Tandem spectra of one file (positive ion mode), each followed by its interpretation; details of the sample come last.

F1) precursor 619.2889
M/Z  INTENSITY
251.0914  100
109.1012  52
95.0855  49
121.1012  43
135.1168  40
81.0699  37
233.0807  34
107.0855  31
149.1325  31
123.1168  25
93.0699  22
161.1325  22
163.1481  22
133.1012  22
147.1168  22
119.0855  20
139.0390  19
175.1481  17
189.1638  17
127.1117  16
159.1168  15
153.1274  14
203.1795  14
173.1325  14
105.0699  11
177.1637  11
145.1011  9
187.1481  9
Ion formula probably C34H44NaO9+. This ion alone may not settle the call. Estimated probability 0.82. Eluted at 404 s.
Assigned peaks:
81.0699 C6H9+
93.0699 C7H9+
95.0855 C7H11+
105.0699 C8H9+
107.0855 C8H11+
109.1012 C8H13+
119.0855 C9H11+
121.1012 C9H13+
123.1168 C9H15+
127.1117 C8H15O+
133.1012 C10H13+
135.1168 C10H15+
139.0390 C7H7O3+
145.1011 C11H13+
147.1168 C11H15+
149.1325 C11H17+
153.1274 C10H17O+
159.1168 C12H15+
161.1325 C12H17+
163.1481 C12H19+
173.1325 C13H17+
175.1481 C13H19+
177.1637 C13H21+
187.1481 C14H19+
189.1638 C14H21+
203.1795 C15H23+
233.0807 C13H13O4+
251.0914 C13H15O5+

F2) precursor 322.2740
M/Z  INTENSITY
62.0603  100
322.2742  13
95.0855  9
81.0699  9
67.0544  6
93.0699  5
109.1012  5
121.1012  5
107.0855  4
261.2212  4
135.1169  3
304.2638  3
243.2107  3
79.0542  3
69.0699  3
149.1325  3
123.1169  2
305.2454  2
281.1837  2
A weak lead: NAE 18:3, C20H35NO2, [M+H]+. Estimated probability 0.98. Eluted at 404 s.
Assigned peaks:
62.0603 C2H8NO+
67.0544 C5H7+
81.0699 C6H9+
93.0699 C7H9+
95.0855 C7H11+
107.0855 C8H11+
109.1012 C8H13+
121.1012 C9H13+
322.2742 C20H36NO2+ (precursor)

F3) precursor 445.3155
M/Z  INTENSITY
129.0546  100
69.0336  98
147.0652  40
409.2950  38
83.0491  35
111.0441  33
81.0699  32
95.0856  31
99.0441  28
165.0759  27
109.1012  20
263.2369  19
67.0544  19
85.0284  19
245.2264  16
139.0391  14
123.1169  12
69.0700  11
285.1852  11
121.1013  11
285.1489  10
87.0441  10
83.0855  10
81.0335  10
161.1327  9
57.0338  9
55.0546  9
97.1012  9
A weak lead: FA 18:2 ester of mannitol, C24H44O7, [M+H]+. Estimated probability 0.51. Eluted at 405 s.
Assigned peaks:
55.0546 C4H7+
57.0338 C3H5O+
67.0544 C5H7+
69.0336 C4H5O+
69.0700 C5H9+
81.0335 C5H5O+
81.0699 C6H9+
83.0491 C5H7O+
83.0855 C6H11+
85.0284 C4H5O2+
87.0441 C4H7O2+
95.0856 C7H11+
97.1012 C7H13+
99.0441 C5H7O2+
109.1012 C8H13+
111.0441 C6H7O2+
121.1013 C9H13+
123.1169 C9H15+
129.0546 C6H9O3+
139.0391 C7H7O3+
147.0652 C6H11O4+
161.1327 C12H17+
165.0759 C6H13O5+
263.2369 C18H31O+
409.2950 C24H41O5+

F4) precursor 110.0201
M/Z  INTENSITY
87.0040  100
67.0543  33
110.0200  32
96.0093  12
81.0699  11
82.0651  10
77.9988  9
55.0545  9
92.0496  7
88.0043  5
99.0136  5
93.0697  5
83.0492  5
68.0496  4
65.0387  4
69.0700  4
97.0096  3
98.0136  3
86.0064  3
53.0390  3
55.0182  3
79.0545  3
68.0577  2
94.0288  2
Unknown. Eluted at 405 s.

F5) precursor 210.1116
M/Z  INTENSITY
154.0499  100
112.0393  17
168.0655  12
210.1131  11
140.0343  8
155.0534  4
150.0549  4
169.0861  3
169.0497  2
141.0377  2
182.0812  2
Ion C11H16NO3+, likely [M+H]+ of C11H15NO3; structure open. Estimated probability 0.88. Eluted at 405 s.
Assigned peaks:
112.0393 C5H6NO2+
140.0343 C6H6NO3+
150.0549 C8H8NO2+
154.0499 C7H8NO3+
168.0655 C8H10NO3+
210.1131 C11H16NO3+ (precursor)

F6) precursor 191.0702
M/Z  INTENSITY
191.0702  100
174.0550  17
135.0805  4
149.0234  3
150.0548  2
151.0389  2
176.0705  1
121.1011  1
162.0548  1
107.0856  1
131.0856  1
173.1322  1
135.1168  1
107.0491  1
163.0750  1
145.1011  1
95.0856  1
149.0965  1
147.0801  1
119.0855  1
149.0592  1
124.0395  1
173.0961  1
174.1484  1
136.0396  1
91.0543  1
Likely calcium adduct ion: CaC5H15N2O3+. Estimated probability 0.57. Eluted at 406 s.

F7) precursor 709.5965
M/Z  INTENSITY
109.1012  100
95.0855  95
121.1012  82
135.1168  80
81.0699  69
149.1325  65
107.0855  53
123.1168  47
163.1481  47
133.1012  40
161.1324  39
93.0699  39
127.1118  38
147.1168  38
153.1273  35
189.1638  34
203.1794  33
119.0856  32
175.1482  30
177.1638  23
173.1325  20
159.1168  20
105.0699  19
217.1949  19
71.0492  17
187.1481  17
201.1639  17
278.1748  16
Tentative formulas, best first: C43H81O7+, score 0.80. If right, neutral C43H80O7, [M+H]+. Under C43H81O7+: fragment formulas: 217.1949 C16H25+, 203.1794 C15H23+, 201.1639 C15H21+, 189.1638 C14H21+, 187.1481 C14H19+, 177.1638 C13H21+, 175.1482 C13H19+, 173.1325 C13H17+, 163.1481 C12H19+, 161.1324 C12H17+, 159.1168 C12H15+, 153.1273 C10H17O+, 149.1325 C11H17+, 147.1168 C11H15+, 135.1168 C10H15+, 133.1012 C10H13+, 127.1118 C8H15O+, 123.1168 C9H15+, 121.1012 C9H13+, 119.0856 C9H11+, 109.1012 C8H13+, 107.0855 C8H11+, 105.0699 C8H9+, 95.0855 C7H11+, 93.0699 C7H9+, 81.0699 C6H9+, 71.0492 C4H7O+. Eluted at 406 s.

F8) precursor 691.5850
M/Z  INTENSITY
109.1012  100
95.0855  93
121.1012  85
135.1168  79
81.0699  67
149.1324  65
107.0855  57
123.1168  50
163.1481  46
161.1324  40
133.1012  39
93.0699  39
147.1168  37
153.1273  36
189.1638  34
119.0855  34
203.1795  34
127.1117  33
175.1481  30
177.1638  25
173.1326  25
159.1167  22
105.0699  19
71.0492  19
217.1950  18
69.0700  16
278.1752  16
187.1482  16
By mass alone: 173.1326 C13H17+, 163.1481 C12H19+, 161.1324 C12H17+, 159.1167 C12H15+, 153.1273 C10H17O+, 149.1324 C11H17+, 147.1168 C11H15+, 135.1168 C10H15+, 133.1012 C10H13+, 127.1117 C8H15O+, 123.1168 C9H15+, 121.1012 C9H13+, 119.0855 C9H11+, 109.1012 C8H13+, 107.0855 C8H11+, 105.0699 C8H9+, 95.0855 C7H11+, 93.0699 C7H9+, 81.0699 C6H9+, 71.0492 C4H7O+, 69.0700 C5H9+. Tentative formulas, best first: C43H79O6+, score 0.40. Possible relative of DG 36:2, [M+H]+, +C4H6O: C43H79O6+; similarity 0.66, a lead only. Eluted at 406 s.

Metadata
Organism listed for the study: Alternaria
MS platform: Q Exactive
Sample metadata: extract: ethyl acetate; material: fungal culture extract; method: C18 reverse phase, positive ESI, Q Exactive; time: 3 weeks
Dataset: Chemical and Genetic Fungal Diversity
Keywords: LCMS, ALTERNARIA
